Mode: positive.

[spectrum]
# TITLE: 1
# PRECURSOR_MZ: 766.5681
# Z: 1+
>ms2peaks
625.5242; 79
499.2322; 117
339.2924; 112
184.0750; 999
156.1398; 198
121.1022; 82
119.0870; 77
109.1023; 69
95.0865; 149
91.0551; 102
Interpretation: Best ion formula, uncertain: C40H81NO10P+. This spectrum alone may not be enough to confirm it. RT 59.7 min.
Peaks: 625.5242 C34H74O7P+; 339.2924 C21H39O3+; 184.0750 C5H15NO4P+; 156.1398 C9H18NO+; 121.1022 C9H13+; 119.0870 C9H11+; 109.1023 C8H13+; 95.0865 C7H11+; 91.0551 C7H7+

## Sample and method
Organism or sample type: Mus musculus
Acquired on: LTQ Orbitrap Velos
Preparation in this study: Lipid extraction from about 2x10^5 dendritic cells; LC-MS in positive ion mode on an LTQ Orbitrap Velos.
Material: dendritic cells
Treatment: untreated
Time: 0 h
Method: lipidomics, positive mode, LTQ Orbitrap Velos
Title: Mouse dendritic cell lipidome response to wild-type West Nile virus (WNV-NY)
